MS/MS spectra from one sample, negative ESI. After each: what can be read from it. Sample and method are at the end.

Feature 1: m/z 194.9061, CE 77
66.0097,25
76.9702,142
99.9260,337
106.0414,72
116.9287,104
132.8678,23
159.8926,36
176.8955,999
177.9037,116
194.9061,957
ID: Reads as inorganic or metal-containing ion. (p = 0.80). Elutes at 1190 s.

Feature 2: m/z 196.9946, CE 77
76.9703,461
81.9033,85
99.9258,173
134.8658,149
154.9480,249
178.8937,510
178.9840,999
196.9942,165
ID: Reads as inorganic or metal-containing ion. (p = 0.80) The spectrum may be mixed. Elutes at 1190 s.

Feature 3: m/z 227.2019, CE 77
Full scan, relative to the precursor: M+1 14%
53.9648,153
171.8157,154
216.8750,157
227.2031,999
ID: Ion formula C14H27O2-; adduct and structure open. Elutes at 1190 s.

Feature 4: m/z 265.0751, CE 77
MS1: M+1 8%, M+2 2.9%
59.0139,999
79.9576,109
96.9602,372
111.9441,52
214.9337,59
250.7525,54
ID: Ion formula C10H17O6S-; adduct and structure open. A better scan would help confirm this. (p = 0.93). Elutes at 1191 s.

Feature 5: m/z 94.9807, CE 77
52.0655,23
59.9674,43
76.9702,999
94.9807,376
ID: Neutral losses: H2O to 76.9702. Ion formula CH3O3S-; adduct and structure open. A better scan would help confirm this. (p = 0.98). Elutes at 1191 s.
Ranked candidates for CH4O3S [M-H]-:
Methanesulfonic acid, CS(=O)(=O)O (22%)
C=S(=O)(O)O (5%)
something else (73%)

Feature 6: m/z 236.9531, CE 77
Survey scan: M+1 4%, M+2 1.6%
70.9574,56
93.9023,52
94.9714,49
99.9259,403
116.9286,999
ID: Reads as inorganic or metal-containing ion. (p = 0.80). Elutes at 1191 s.

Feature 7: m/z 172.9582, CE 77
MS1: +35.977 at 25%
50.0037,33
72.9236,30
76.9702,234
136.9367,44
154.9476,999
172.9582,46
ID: Reads as inorganic or metal-containing ion. A better scan would help confirm this. (p = 0.78). Elutes at 1191 s.

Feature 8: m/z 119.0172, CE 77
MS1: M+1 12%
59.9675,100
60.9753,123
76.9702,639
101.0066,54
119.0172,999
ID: Neutral losses: C3H6 to 76.9702. Ion formula probably C4H7O2S-. Likely class: Sulfonyls. (p = 0.51). Elutes at 1191 s.

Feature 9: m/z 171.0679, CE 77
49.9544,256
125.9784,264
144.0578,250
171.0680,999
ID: Neutral losses: HCN to 144.0578. Ion formula C9H7N4-; adduct and structure open. A better scan would help confirm this. The spectrum may be mixed. Elutes at 1192 s.

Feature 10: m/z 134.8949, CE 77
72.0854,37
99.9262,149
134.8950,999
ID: Reads as inorganic or metal-containing ion. A better scan would help confirm this. (p = 0.78) The spectrum may be mixed. Elutes at 1192 s.

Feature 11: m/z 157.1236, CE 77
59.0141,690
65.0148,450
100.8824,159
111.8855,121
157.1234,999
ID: C9H17O2-; most likely C9H18O2 as [M-H]-. No structure assigned. The spectrum may be mixed. Elutes at 1192 s.

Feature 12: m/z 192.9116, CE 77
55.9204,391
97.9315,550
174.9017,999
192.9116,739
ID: Reads as inorganic or metal-containing ion. A better scan would help confirm this. (p = 0.78). Elutes at 1192 s.

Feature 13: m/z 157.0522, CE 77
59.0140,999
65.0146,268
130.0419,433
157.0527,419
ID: Neutral losses: HCN to 130.0419. Fragments: 130.0419 C7H4N3-, 65.0146 C3HN2-. C8H5N4-; most likely C8H6N4 as [M-H]-. No structure assigned. The spectrum may be mixed. Elutes at 1193 s.

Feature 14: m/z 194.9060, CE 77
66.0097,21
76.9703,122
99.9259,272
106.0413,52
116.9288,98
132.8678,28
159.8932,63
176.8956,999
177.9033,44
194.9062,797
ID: Reads as inorganic or metal-containing ion. (p = 0.80). Elutes at 1193 s.

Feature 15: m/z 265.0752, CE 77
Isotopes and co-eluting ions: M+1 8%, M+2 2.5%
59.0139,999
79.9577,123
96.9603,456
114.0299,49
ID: Ion formula probably C10H17O6S-. A better scan would help confirm this. (p = 0.87). Elutes at 1194 s.

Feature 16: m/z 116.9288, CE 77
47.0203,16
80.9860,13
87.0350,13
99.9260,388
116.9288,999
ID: Reads as inorganic or metal-containing ion. (p = 0.65). Elutes at 1194 s.

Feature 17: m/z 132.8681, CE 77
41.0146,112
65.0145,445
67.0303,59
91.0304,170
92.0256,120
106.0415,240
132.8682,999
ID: No formula scored well. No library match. The spectrum may be mixed. Elutes at 1194 s.

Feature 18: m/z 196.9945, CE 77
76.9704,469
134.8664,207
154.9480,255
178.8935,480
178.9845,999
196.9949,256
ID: Reads as inorganic or metal-containing ion. (p = 0.80) The spectrum may be mixed. Elutes at 1194 s.

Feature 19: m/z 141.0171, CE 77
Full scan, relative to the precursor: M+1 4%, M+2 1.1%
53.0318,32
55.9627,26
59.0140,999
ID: Ion formula probably C4H6NaO4-. Another ion of the same compound would help confirm this. (p = 0.80). Elutes at 1195 s.

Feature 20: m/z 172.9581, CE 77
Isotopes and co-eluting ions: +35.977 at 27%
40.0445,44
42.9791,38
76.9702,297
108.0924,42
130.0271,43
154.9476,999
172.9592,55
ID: Reads as inorganic or metal-containing ion. (p = 0.65). Elutes at 1195 s.

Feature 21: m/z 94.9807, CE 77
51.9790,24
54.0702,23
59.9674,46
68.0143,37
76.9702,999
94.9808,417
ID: Neutral losses: H2O to 76.9702. Ion formula CH3O3S-; adduct and structure open. A better scan would help confirm this. (p = 0.90). Elutes at 1195 s.
Ranked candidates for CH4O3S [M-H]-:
Methanesulfonic acid, CS(=O)(=O)O (20%)
C=S(=O)(O)O (3%)
something else (77%)

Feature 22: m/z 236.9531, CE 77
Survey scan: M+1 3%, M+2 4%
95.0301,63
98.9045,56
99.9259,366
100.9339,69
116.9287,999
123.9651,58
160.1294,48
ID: Reads as inorganic or metal-containing ion. A better scan would help confirm this. (p = 0.78). Elutes at 1195 s.

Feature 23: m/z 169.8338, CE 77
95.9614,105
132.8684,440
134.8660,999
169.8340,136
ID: Reads as inorganic or metal-containing ion. A better scan would help confirm this. (p = 0.78). Elutes at 1195 s.

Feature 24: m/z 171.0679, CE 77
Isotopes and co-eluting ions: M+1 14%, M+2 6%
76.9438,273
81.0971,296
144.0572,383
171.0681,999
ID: Neutral losses: HCN to 144.0572. Ion formula C9H7N4-; adduct and structure open. A better scan would help confirm this. Elutes at 1196 s.

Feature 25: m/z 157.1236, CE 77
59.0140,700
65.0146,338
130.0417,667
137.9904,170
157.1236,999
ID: C9H17O2-; most likely C9H18O2 as [M-H]-. No structure assigned. The spectrum may be mixed. Elutes at 1196 s.

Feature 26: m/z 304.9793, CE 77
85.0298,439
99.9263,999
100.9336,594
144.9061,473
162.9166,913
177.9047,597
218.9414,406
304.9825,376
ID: Reads as inorganic or metal-containing ion. (p = 0.80). Elutes at 1196 s.

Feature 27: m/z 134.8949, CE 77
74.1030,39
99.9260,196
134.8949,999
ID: Reads as inorganic or metal-containing ion. A better scan would help confirm this. (p = 0.78) The spectrum may be mixed. Elutes at 1196 s.

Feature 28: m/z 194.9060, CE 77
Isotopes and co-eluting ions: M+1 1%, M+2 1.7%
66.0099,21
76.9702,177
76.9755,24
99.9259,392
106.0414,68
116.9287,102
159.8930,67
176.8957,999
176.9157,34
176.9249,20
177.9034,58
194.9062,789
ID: Reads as inorganic or metal-containing ion. (p = 0.80). Elutes at 1197 s.

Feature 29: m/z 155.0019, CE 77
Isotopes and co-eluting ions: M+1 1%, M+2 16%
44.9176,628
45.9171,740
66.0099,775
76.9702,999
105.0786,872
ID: Ion formula probably C3H7O5S-. A better scan would help confirm this. Elutes at 1197 s.

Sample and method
Organism or sample type: Escherichia coli
Mass spectrometer: Thermo Orbitrap Exploris 240
Preparation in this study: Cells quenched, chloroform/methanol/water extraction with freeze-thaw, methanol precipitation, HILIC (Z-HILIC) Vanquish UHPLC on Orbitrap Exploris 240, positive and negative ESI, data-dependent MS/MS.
Material: bacterial cell pellet
Time: 0 h
Dose: 4x MIC
Strain: clinical isolate
Dataset: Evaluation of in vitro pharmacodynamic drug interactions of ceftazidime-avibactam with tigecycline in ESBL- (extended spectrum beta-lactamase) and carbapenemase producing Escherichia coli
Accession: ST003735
